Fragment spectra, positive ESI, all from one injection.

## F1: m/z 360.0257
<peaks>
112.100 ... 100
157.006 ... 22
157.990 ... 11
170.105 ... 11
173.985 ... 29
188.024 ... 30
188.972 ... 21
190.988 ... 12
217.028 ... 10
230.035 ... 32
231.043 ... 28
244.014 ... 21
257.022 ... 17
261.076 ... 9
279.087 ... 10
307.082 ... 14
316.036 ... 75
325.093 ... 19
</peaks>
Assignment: Likely iron adduct ion: FeC11H16N2O8+. (p = 0.77). It comes off at 0.9 min.

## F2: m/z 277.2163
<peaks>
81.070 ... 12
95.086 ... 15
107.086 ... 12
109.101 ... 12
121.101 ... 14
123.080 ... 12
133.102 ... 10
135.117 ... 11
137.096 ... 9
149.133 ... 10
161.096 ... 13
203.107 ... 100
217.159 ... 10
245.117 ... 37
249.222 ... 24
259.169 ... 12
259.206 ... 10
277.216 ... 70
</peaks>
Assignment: The ion is C18H29O2+. It comes off at 10.0 min.

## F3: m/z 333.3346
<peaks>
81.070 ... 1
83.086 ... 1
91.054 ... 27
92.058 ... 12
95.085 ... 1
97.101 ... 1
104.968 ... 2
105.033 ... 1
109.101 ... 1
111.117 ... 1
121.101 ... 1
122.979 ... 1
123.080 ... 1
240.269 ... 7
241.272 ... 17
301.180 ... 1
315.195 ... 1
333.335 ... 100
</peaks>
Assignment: [M]+ of C23H42N; a weak lead is dodecyl-[(4-ethylphenyl)methyl]-dimethylazanium, CCCCCCCCCCCC[N+](C)(C)Cc1ccc(CC)cc1 or something close to it. Likely class: Benzene and substituted derivatives. What was isolated is the M+1 isotope of that ion. (p = 0.65). It comes off at 10.1 min.

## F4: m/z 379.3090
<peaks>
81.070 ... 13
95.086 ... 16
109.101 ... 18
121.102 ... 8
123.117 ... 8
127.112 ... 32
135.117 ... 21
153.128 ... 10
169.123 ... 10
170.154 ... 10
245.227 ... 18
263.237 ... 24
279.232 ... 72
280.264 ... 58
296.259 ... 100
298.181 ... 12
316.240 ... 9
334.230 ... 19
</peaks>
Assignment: Small ions: 170.154 C10H20NO+, 169.123 C10H17O2+, 153.128 C10H17O+, 135.117 C10H15+, 127.112 C8H15O+, 123.117 C9H15+, 121.102 C9H13+, 109.101 C8H13+, 95.086 C7H11+, 81.070 C6H9+. No confident formula. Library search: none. It comes off at 10.3 min.

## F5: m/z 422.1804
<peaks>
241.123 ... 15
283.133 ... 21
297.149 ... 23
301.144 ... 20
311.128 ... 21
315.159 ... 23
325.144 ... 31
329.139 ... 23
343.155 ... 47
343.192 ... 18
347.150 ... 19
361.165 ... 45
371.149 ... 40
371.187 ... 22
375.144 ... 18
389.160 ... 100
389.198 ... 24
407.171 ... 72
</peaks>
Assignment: Ion formula probably C19H29NNaO8+. Another ion of the same compound would help confirm this. It comes off at 5.8 min.

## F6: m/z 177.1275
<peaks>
81.070 ... 11 (C6H9+ (loss of C6H8O))
91.054 ... 15 (C7H7+ (loss of C5H10O))
93.070 ... 17 (C7H9+ (loss of C5H8O))
95.049 ... 9 (C6H7O+ (loss of C6H10))
97.065 ... 21 (C6H9O+ (loss of C6H8))
105.070 ... 7 (C8H9+ (loss of C4H8O))
107.086 ... 8 (C8H11+ (loss of C4H6O))
117.070 ... 12 (C9H9+ (loss of C3H8O))
119.086 ... 29 (C9H11+ (loss of C3H6O))
121.102 ... 5 (C9H13+ (loss of C3H4O))
131.086 ... 13 (C10H11+ (loss of C2H6O))
133.101 ... 13 (C10H13+ (loss of C2H4O))
135.081 ... 7 (C9H11O+ (loss of C3H6))
135.117 ... 9 (C10H15+ (loss of C2H2O))
149.024 ... 41
149.097 ... 7 (C10H13O+ (loss of C2H4))
159.117 ... 38 (C12H15+ (loss of H2O))
177.127 ... 100 (C12H17O+ (precursor))
</peaks>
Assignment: The ion is C12H17O+. (p = 1.00). It comes off at 7.1 min.

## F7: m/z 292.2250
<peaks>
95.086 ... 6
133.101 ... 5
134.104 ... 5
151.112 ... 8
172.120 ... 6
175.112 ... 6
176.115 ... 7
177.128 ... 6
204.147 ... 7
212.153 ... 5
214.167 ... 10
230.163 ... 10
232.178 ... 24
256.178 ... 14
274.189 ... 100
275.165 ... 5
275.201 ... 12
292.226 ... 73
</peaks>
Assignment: Small ions: 95.086 C7H11+. No confident formula. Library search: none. It comes off at 9.0 min.

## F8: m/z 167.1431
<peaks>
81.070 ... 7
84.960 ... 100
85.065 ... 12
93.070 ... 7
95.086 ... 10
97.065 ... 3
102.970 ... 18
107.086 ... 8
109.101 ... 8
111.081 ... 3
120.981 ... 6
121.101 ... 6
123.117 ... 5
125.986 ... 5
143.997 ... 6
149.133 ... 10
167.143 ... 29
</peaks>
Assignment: The ion is C11H19O+. It comes off at 7.7 min.

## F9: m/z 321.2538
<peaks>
261.233 ... 24 (C17H29N2+ (loss of C2H4O2))
289.228 ... 100 (C18H29N2O+ (loss of CH4O))
321.254 ... 77 (C19H33N2O2+ (precursor))
</peaks>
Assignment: Likely formula C19H32N2O2 ([M+H]+, ion C19H33N2O2+). (p = 0.82). It comes off at 9.8 min.

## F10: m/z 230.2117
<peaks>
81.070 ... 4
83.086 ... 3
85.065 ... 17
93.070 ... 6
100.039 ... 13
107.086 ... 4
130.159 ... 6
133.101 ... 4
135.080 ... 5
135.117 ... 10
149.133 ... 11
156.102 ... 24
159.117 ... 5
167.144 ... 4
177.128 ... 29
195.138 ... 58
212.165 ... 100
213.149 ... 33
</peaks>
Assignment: Likely formula C13H24O2 ([M+NH4]+, ion C13H28NO2+). Much of the strong signal is not assigned to this ion. It comes off at 7.7 min.

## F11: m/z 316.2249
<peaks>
81.070 ... 9 (C6H9+)
95.086 ... 12 (C7H11+)
98.097 ... 43 (C6H12N+)
99.081 ... 6 (C6H11O+)
107.086 ... 7 (C8H11+)
109.101 ... 10 (C8H13+)
116.107 ... 49 (C6H14NO+)
121.101 ... 6 (C9H13+)
134.118 ... 63 (C6H16NO2+)
147.117 ... 6 (C11H15+)
203.180 ... 8 (C15H23+)
239.201 ... 32 (C15H27O2+ (loss of C3H4NNa))
241.217 ... 8 (C15H29O2+ (loss of C3H2NNa))
249.185 ... 21 (C16H25O2+ (loss of C2H6NNa))
267.196 ... 100
281.211 ... 8
298.274 ... 36
316.226 ... 85 (C18H31NNaO2+ (precursor))
</peaks>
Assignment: Ion formula probably C18H31NNaO2+. Another ion of the same compound would help confirm this. (p = 0.75). It comes off at 10.0 min.

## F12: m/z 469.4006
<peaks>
81.070 ... 37 (C6H9+)
83.086 ... 25 (C6H11+)
95.086 ... 41 (C7H11+)
97.101 ... 27 (C7H13+)
109.101 ... 37 (C8H13+)
119.086 ... 15 (C9H11+)
121.101 ... 20 (C9H13+)
123.117 ... 20 (C9H15+)
133.101 ... 15 (C10H13+)
161.133 ... 16 (C12H17+)
172.133 ... 48 (C9H18NO2+)
173.117 ... 16 (C9H17O3+)
245.227 ... 41 (C18H29+)
263.237 ... 45 (C18H31O+)
280.263 ... 37
281.247 ... 31 (C18H33O2+)
298.274 ... 100 (C18H36NO2+)
299.257 ... 30
</peaks>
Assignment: Ion formula probably C27H53N2O4+. Another ion of the same compound would help confirm this. (p = 0.71). It comes off at 10.5 min.

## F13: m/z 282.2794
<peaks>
81.070 ... 27 (C6H9+)
83.086 ... 45 (C6H11+)
93.070 ... 12 (C7H9+)
95.086 ... 36 (C7H11+)
97.065 ... 16 (C6H9O+)
97.101 ... 45 (C7H13+)
100.076 ... 19 (C5H10NO+)
107.086 ... 12 (C8H11+)
109.101 ... 19 (C8H13+)
111.081 ... 15 (C7H11O+)
111.117 ... 17 (C8H15+)
114.091 ... 18 (C6H12NO+)
121.101 ... 21 (C9H13+)
135.117 ... 27 (C10H15+)
149.133 ... 18 (C11H17+)
247.242 ... 33 (C18H31+ (loss of H2O + NH3))
265.254 ... 24 (C18H33O+ (loss of NH3))
282.280 ... 100 (C18H36NO+ (precursor))
</peaks>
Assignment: Tentatively the lipid FA 18:1 amide (C18H35NO, [M+H]+). (p = 0.52). It comes off at 11.1 min.

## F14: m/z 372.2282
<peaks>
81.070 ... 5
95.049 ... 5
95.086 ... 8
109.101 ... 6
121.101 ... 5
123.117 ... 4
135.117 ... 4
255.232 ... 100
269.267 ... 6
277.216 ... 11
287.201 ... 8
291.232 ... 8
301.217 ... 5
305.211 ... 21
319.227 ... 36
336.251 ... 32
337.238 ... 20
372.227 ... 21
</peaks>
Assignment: Losses from the precursor: HCl to 336.251. Small ions: 121.101 C9H13+, 109.101 C8H13+, 95.086 C7H11+, 95.049 C6H7O+, 81.070 C6H9+. No confident formula. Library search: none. It comes off at 9.7 min.

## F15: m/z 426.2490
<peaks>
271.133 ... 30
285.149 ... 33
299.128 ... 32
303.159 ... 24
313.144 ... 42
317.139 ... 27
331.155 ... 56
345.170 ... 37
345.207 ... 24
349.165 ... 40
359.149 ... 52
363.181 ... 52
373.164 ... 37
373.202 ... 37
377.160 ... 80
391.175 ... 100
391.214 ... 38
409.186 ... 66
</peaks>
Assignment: Likely formula C22H32O7 ([M+NH4]+, ion C22H36NO7+). It comes off at 7.5 min.

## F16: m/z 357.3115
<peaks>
81.070 ... 5 (C6H9+)
93.070 ... 5 (C7H9+)
95.086 ... 9 (C7H11+)
107.086 ... 5 (C8H11+)
109.101 ... 9 (C8H13+)
121.101 ... 7 (C9H13+)
123.080 ... 4
123.117 ... 5 (C9H15+)
127.112 ... 7 (C8H15O+)
133.101 ... 9 (C10H13+)
151.112 ... 7 (C10H15O+)
179.143 ... 51 (C12H19O+)
277.217 ... 76
294.216 ... 4
294.243 ... 100 (C18H32NO2+ (loss of C2H9NO))
295.227 ... 30
312.253 ... 7
339.196 ... 4
</peaks>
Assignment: Ion formula probably C20H41N2O3+. A better scan would help confirm this. (p = 0.89). It comes off at 9.6 min.

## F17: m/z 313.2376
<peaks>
81.070 ... 17 (C6H9+)
93.070 ... 13 (C7H9+)
95.086 ... 20 (C7H11+)
107.086 ... 16 (C8H11+)
109.101 ... 28 (C8H13+)
121.101 ... 33 (C9H13+)
123.117 ... 16 (C9H15+)
135.117 ... 29 (C10H15+)
139.112 ... 16 (C9H15O+)
149.133 ... 14 (C11H17+)
205.195 ... 63 (C15H25+)
215.180 ... 18 (C16H23+ (loss of C2H10O4))
233.190 ... 26 (C16H25O+ (loss of C2H8O3))
251.201 ... 30 (C16H27O2+ (loss of C2H6O2))
268.228 ... 100
268.262 ... 9
269.211 ... 12 (C16H29O3+ (loss of C2H4O))
277.216 ... 8 (C18H29O2+ (loss of 2 H2O))
</peaks>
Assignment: The ion is C18H33O4+. (p = 0.97). It comes off at 9.6 min.

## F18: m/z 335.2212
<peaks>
81.070 ... 6 (C6H9+)
85.065 ... 6 (C5H9O+)
95.085 ... 11 (C7H11+)
107.086 ... 9 (C8H11+)
109.102 ... 8 (C8H13+)
119.085 ... 7 (C9H11+)
123.080 ... 25 (C8H11O+)
133.101 ... 8 (C10H13+)
139.075 ... 14 (C8H11O2+)
147.117 ... 9 (C11H15+)
173.133 ... 7 (C13H17+)
205.122 ... 8 (C13H17O2+)
219.118 ... 6 (C17H15+)
219.138 ... 79 (C14H19O2+)
261.186 ... 11 (C17H25O2+ (loss of C3H6O2))
303.195 ... 6 (C19H27O3+ (loss of CH4O))
317.248 ... 9
335.221 ... 100 (C20H31O4+ (precursor))
</peaks>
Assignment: Ion formula probably C20H31O4+. (p = 0.57). It comes off at 10.6 min.

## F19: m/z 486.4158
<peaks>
109.101 ... 29 (C8H13+)
127.112 ... 100 (C8H15O+)
361.268 ... 4
486.415 ... 8 (C28H56NO5+ (precursor))
</peaks>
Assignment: Ion formula probably C28H56NO5+. (p = 0.75). It comes off at 11.4 min.

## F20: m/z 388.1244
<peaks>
89.060 ... 37 (C4H9O2+)
239.149 ... 34
243.102 ... 28 (C15H15O3+)
261.076 ... 27 (C14H13O5+)
261.112 ... 30 (C15H17O4+)
271.097 ... 38
289.107 ... 66
307.082 ... 50 (C15H15O7+ (loss of CH7NO3))
307.118 ... 62
317.102 ... 47
325.092 ... 41 (C15H17O8+ (loss of CH5NO2))
325.130 ... 33
335.076 ... 50 (C16H15O8+ (loss of 2 H2O + NH3))
335.113 ... 92
353.086 ... 77 (C16H17O9+ (loss of H2O + NH3))
353.124 ... 100
371.097 ... 36 (C16H19O10+ (loss of NH3))
371.135 ... 46
</peaks>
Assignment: Likely formula C16H18O10 ([M+NH4]+, ion C16H22NO10+). (p = 0.93). It comes off at 2.5 min.

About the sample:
Source given for the study: Ocean Environmental Samples
Acquired on: Q Exactive
Sample metadata: method: Q Exactive LC-MS
Title: 220420 PlumesBlooms EnvMetabOrbi
Tags: Ocean
Repository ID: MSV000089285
